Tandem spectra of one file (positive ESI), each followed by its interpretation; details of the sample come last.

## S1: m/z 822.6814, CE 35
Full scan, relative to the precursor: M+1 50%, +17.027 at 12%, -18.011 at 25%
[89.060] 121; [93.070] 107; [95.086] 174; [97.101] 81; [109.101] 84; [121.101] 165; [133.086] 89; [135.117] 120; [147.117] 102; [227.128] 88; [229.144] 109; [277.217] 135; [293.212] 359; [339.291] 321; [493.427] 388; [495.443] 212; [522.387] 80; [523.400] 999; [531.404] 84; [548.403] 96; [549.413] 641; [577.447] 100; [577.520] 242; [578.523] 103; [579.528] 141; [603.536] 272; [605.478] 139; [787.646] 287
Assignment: Best ion formula, uncertain: C49H92NO8+. Observed at 9.0 min.
Peak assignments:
- m/z 93.070 C7H9+
- m/z 95.086 C7H11+
- m/z 97.101 C7H13+
- m/z 109.101 C8H13+
- m/z 121.101 C9H13+
- m/z 135.117 C10H15+
- m/z 147.117 C11H15+
- m/z 227.128 C12H19O4+
- m/z 229.144 C12H21O4+
- m/z 277.217 C18H29O2+
- m/z 293.212 C18H29O3+
- m/z 339.291 C21H39O3+
- m/z 493.427 C31H57O4+
- m/z 495.443 C31H59O4+
- m/z 523.400 C31H55O6+
- m/z 549.413 C33H57O6+
- m/z 577.447 C35H61O6+
- m/z 577.520 C37H69O4+
- m/z 603.536 C39H71O4+
- m/z 605.478 C37H65O6+
- m/z 787.646 C49H87O7+ loss of H2O + NH3

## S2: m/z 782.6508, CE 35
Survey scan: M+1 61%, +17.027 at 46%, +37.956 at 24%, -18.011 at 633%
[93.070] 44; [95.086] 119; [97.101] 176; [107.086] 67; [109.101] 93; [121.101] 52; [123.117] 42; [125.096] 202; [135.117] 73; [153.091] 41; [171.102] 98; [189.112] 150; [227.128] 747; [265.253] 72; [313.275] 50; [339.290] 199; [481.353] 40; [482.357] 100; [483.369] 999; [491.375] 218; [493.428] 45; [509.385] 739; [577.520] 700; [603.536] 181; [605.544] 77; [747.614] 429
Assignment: Best ion formula, uncertain: C46H88NO8+. Observed at 9.0 min.
Peak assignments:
- m/z 93.070 C7H9+
- m/z 95.086 C7H11+
- m/z 97.101 C7H13+
- m/z 107.086 C8H11+
- m/z 109.101 C8H13+
- m/z 121.101 C9H13+
- m/z 123.117 C9H15+
- m/z 125.096 C8H13O+
- m/z 135.117 C10H15+
- m/z 153.091 C9H13O2+
- m/z 171.102 C9H15O3+
- m/z 189.112 C9H17O4+
- m/z 227.128 C12H19O4+
- m/z 265.253 C18H33O+
- m/z 313.275 C19H37O3+
- m/z 339.290 C21H39O3+
- m/z 481.353 C28H49O6+
- m/z 483.369 C28H51O6+
- m/z 509.385 C30H53O6+
- m/z 577.520 C37H69O4+
- m/z 603.536 C39H71O4+
- m/z 747.614 C46H83O7+ loss of H2O + NH3

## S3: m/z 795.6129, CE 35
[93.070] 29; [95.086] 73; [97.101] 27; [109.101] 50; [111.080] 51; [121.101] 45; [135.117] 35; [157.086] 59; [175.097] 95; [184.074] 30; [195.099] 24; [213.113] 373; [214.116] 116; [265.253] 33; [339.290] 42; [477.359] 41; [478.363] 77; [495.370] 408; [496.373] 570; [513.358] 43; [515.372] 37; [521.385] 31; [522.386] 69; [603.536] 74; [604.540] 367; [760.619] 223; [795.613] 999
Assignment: Best ion formula, uncertain: C48H84NaO7+. The spectrum may be mixed. Observed at 9.0 min.
Peak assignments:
- m/z 93.070 C7H9+
- m/z 95.086 C7H11+
- m/z 97.101 C7H13+
- m/z 109.101 C8H13+
- m/z 111.080 C7H11O+
- m/z 121.101 C9H13+
- m/z 135.117 C10H15+
- m/z 157.086 C8H13O3+
- m/z 175.097 C8H15O4+
- m/z 195.099 C9H16NaO3+
- m/z 213.113 C11H17O4+
- m/z 265.253 C18H33O+
- m/z 339.290 C21H39O3+
- m/z 477.359 C29H49O5+
- m/z 495.370 C29H51O6+
- m/z 513.358 C32H49O5+
- m/z 521.385 C31H53O6+
- m/z 603.536 C39H71O4+
- m/z 795.613 precursor

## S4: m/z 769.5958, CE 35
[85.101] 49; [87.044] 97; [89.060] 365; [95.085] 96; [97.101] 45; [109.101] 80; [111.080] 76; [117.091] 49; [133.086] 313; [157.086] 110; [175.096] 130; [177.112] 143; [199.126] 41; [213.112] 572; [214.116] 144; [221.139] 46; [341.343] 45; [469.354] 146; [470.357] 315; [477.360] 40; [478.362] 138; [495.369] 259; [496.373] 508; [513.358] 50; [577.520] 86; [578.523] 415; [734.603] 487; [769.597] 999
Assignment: Best ion formula, uncertain: C46H82NaO7+. The spectrum may be mixed. Observed at 9.0 min.
Peak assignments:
- m/z 85.101 C6H13+
- m/z 87.044 C4H7O2+
- m/z 95.085 C7H11+
- m/z 97.101 C7H13+
- m/z 109.101 C8H13+
- m/z 111.080 C7H11O+
- m/z 117.091 C6H13O2+
- m/z 157.086 C8H13O3+
- m/z 175.096 C8H15O4+
- m/z 213.112 C11H17O4+
- m/z 341.343 C22H45O2+
- m/z 469.354 C27H49O6+
- m/z 477.360 C29H49O5+
- m/z 495.369 C29H51O6+
- m/z 577.520 C37H69O4+
- m/z 769.597 precursor

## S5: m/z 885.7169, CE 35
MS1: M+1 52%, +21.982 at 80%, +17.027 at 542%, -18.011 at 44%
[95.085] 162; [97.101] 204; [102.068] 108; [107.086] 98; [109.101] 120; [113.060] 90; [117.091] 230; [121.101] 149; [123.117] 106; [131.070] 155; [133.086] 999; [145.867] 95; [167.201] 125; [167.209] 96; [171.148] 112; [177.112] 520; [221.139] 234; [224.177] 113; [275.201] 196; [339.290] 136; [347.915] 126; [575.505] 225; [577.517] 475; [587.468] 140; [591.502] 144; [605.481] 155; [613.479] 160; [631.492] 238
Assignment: Small ions: 131.070 C6H11O3+, 123.117 C9H15+, 121.101 C9H13+, 117.091 C6H13O2+, 113.060 C6H9O2+, 109.101 C8H13+, 107.086 C8H11+, 97.101 C7H13+, 95.085 C7H11+. Observed at 9.0 min.

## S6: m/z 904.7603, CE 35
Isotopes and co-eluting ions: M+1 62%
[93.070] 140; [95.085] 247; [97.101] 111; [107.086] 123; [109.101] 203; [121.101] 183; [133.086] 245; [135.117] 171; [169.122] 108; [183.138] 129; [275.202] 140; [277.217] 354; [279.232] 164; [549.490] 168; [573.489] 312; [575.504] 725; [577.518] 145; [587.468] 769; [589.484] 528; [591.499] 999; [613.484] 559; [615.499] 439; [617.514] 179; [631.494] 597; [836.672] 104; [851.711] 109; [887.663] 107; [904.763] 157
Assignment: Best ion formula, uncertain: C55H102NO8+. Observed at 9.0 min.
Peak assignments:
- m/z 93.070 C7H9+
- m/z 95.085 C7H11+
- m/z 97.101 C7H13+
- m/z 107.086 C8H11+
- m/z 109.101 C8H13+
- m/z 121.101 C9H13+
- m/z 135.117 C10H15+
- m/z 169.122 C10H17O2+
- m/z 183.138 C11H19O2+
- m/z 275.202 C18H27O2+
- m/z 277.217 C18H29O2+
- m/z 279.232 C18H31O2+
- m/z 549.490 C35H65O4+
- m/z 573.489 C37H65O4+
- m/z 575.504 C37H67O4+
- m/z 577.518 C37H69O4+
- m/z 587.468 C37H63O5+
- m/z 589.484 C37H65O5+
- m/z 591.499 C37H67O5+
- m/z 615.499 C39H67O5+
- m/z 617.514 C39H69O5+
- m/z 631.494 C39H67O6+
- m/z 851.711 C55H95O6+ loss of 2 H2O + NH3
- m/z 904.763 precursor

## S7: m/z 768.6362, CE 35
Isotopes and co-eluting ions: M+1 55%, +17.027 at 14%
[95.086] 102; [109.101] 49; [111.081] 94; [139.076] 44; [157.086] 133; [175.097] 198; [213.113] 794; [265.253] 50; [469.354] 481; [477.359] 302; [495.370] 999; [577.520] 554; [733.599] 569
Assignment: Best ion formula, uncertain: C45H86NO8+. Observed at 9.0 min.
Peak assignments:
- m/z 95.086 C7H11+
- m/z 109.101 C8H13+
- m/z 111.081 C7H11O+
- m/z 139.076 C8H11O2+
- m/z 157.086 C8H13O3+
- m/z 175.097 C8H15O4+
- m/z 213.113 C11H17O4+
- m/z 265.253 C18H33O+
- m/z 469.354 C27H49O6+
- m/z 495.370 C29H51O6+
- m/z 577.520 C37H69O4+
- m/z 733.599 C45H81O7+ loss of H2O + NH3

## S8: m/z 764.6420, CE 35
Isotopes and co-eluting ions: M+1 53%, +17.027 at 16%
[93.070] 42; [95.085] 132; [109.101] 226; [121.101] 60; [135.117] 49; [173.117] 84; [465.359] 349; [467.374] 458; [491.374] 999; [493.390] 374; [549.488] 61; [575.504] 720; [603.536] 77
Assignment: Likely formula C46H82O7 ([M+NH4]+, ion C46H86NO7+). Class: Glycerolipids. (p = 0.95). Observed at 9.0 min.
Peak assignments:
- m/z 93.070 C7H9+
- m/z 95.085 C7H11+
- m/z 109.101 C8H13+
- m/z 121.101 C9H13+
- m/z 135.117 C10H15+
- m/z 173.117 C9H17O3+
- m/z 465.359 C28H49O5+
- m/z 467.374 C28H51O5+
- m/z 491.374 C30H51O5+
- m/z 493.390 C30H53O5+
- m/z 549.488 C35H65O4+
- m/z 575.504 C37H67O4+
- m/z 603.536 C39H71O4+

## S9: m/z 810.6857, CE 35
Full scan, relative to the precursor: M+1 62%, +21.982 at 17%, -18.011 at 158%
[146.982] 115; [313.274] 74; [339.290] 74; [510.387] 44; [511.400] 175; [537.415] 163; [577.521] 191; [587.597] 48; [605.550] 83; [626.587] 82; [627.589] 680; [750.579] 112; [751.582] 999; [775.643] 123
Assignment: Best ion formula, uncertain: C48H92NO8+. A better scan would help confirm this. Observed at 9.0 min.

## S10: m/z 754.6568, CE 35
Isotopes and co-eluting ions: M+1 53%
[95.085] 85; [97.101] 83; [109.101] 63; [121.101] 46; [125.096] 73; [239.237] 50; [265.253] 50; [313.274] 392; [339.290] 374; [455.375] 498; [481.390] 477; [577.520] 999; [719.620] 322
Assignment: Best ion formula, uncertain: C45H88NO7+. Observed at 9.0 min.
Peak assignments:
- m/z 95.085 C7H11+
- m/z 97.101 C7H13+
- m/z 109.101 C8H13+
- m/z 121.101 C9H13+
- m/z 125.096 C8H13O+
- m/z 239.237 C16H31O+
- m/z 265.253 C18H33O+
- m/z 313.274 C19H37O3+
- m/z 339.290 C21H39O3+
- m/z 455.375 C27H51O5+
- m/z 481.390 C29H53O5+
- m/z 577.520 C37H69O4+
- m/z 719.620 C45H83O6+ loss of H2O + NH3

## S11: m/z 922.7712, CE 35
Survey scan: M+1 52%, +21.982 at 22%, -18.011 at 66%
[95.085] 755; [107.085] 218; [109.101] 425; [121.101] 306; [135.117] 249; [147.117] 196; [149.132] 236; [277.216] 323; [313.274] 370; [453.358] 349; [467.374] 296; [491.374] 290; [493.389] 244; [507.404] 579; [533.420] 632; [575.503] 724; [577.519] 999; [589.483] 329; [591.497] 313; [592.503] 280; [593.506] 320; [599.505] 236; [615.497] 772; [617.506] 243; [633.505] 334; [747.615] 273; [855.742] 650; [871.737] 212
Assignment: Best ion formula, uncertain: C55H104NO9+. Observed at 9.1 min.
Peak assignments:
- m/z 95.085 C7H11+
- m/z 107.085 C8H11+
- m/z 109.101 C8H13+
- m/z 121.101 C9H13+
- m/z 135.117 C10H15+
- m/z 147.117 C11H15+
- m/z 149.132 C11H17+
- m/z 277.216 C18H29O2+
- m/z 313.274 C19H37O3+
- m/z 453.358 C27H49O5+
- m/z 467.374 C28H51O5+
- m/z 491.374 C30H51O5+
- m/z 493.389 C30H53O5+
- m/z 507.404 C31H55O5+
- m/z 533.420 C33H57O5+
- m/z 575.503 C37H67O4+
- m/z 577.519 C37H69O4+
- m/z 589.483 C37H65O5+
- m/z 591.497 C37H67O5+
- m/z 747.615 C46H83O7+

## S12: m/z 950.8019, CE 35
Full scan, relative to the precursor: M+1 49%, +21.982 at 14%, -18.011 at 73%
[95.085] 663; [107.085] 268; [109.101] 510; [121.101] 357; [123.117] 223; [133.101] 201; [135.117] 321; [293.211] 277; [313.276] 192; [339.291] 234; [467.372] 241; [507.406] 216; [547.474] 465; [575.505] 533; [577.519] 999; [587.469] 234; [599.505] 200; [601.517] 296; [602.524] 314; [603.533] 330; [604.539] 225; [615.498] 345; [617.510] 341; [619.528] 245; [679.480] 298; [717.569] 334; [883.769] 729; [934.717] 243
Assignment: Best ion formula, uncertain: C57H108NO9+. (p = 0.51). Observed at 9.1 min.
Peak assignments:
- m/z 95.085 C7H11+
- m/z 107.085 C8H11+
- m/z 109.101 C8H13+
- m/z 121.101 C9H13+
- m/z 123.117 C9H15+
- m/z 135.117 C10H15+
- m/z 293.211 C18H29O3+
- m/z 313.276 C22H35N+•
- m/z 339.291 C21H39O3+
- m/z 467.372 C28H51O5+
- m/z 507.406 C31H55O5+
- m/z 547.474 C35H63O4+
- m/z 575.505 C37H67O4+
- m/z 577.519 C37H69O4+
- m/z 601.517 C39H69O4+
- m/z 603.533 C39H71O4+
- m/z 619.528 C39H71O5+

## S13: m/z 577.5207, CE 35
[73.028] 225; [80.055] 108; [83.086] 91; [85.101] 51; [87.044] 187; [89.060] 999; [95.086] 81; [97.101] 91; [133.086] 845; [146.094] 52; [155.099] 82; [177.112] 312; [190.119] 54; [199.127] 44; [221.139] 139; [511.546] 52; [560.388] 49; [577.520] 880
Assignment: Ion formula C37H69O4+; adduct and structure open. A better scan would help confirm this. (p = 0.97) The spectrum may be mixed. Observed at 9.1 min.
Peak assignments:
- m/z 73.028 C3H5O2+
- m/z 83.086 C6H11+
- m/z 85.101 C6H13+
- m/z 87.044 C4H7O2+
- m/z 95.086 C7H11+
- m/z 97.101 C7H13+
- m/z 577.520 precursor

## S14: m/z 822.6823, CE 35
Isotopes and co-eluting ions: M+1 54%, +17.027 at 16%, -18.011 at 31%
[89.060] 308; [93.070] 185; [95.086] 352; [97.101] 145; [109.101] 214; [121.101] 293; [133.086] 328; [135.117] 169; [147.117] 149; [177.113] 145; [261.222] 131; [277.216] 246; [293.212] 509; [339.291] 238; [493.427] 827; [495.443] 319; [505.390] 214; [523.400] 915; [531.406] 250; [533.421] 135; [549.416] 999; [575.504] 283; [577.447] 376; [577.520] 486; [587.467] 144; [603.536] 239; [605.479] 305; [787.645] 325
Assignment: Best ion formula, uncertain: C49H92NO8+. Observed at 9.1 min.
Peak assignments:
- m/z 93.070 C7H9+
- m/z 95.086 C7H11+
- m/z 97.101 C7H13+
- m/z 109.101 C8H13+
- m/z 121.101 C9H13+
- m/z 135.117 C10H15+
- m/z 147.117 C11H15+
- m/z 261.222 C18H29O+
- m/z 277.216 C18H29O2+
- m/z 293.212 C18H29O3+
- m/z 339.291 C21H39O3+
- m/z 493.427 C31H57O4+
- m/z 495.443 C31H59O4+
- m/z 505.390 C31H53O5+
- m/z 523.400 C31H55O6+
- m/z 533.421 C33H57O5+
- m/z 549.416 C33H57O6+
- m/z 575.504 C37H67O4+
- m/z 577.447 C35H61O6+
- m/z 577.520 C37H69O4+
- m/z 603.536 C39H71O4+
- m/z 605.479 C37H65O6+
- m/z 787.645 C49H87O7+ loss of H2O + NH3

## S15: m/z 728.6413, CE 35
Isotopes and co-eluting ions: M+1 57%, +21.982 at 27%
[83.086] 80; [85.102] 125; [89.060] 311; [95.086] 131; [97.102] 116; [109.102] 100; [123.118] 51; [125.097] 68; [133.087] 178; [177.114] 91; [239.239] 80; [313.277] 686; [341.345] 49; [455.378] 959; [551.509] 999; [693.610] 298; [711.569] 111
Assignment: Ion formula C43H86NO7+; adduct and structure open. Observed at 9.1 min.

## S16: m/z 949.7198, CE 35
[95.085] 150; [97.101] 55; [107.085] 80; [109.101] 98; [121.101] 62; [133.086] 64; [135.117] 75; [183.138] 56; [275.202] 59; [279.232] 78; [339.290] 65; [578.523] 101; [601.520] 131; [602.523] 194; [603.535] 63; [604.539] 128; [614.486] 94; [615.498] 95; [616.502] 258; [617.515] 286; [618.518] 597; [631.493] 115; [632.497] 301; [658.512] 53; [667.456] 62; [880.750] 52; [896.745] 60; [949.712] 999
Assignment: Small ions: 135.117 C10H15+, 121.101 C9H13+, 109.101 C8H13+, 107.085 C8H11+, 97.101 C7H13+, 95.085 C7H11+. The spectrum may be mixed. Observed at 9.1 min.

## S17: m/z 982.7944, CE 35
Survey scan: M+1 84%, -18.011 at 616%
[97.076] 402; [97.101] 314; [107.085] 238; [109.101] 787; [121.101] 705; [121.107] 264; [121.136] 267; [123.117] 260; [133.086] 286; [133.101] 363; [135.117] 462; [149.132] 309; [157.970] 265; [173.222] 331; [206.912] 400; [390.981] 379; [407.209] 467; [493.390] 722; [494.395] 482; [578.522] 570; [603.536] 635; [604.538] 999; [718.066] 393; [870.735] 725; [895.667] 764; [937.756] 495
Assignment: Small ions: 149.132 C11H17+, 135.117 C10H15+, 123.117 C9H15+, 121.101 C9H13+, 109.101 C8H13+, 107.085 C8H11+, 97.101 C7H13+, 97.076 C5H9N2+. Observed at 9.1 min.

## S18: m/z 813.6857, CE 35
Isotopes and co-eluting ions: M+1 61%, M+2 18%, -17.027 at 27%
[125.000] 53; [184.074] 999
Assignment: Likely the lipid SM 42:2;O2 (C47H93N2O6P, [M+H]+). (p = 0.88). Observed at 9.1 min.
Peak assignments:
- m/z 125.000 C2H6O4P+
- m/z 184.074 C5H15NO4P+

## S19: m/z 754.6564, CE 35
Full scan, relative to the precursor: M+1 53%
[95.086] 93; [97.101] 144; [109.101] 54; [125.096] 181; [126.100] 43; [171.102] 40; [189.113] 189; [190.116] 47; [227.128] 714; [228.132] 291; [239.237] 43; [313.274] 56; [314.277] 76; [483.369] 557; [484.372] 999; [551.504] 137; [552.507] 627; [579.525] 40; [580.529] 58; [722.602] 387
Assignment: Best ion formula, uncertain: C45H88NO7+. Observed at 9.1 min.

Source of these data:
Species: Homo sapiens
Acquired on: Obitrap ID-X Tribrid
Method: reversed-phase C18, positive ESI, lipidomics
Material: tibial bone
Clinical group: deceased body donor
Decomposition stage: Fresh
Time: 2-10 days (fresh, pre-placement)
Title: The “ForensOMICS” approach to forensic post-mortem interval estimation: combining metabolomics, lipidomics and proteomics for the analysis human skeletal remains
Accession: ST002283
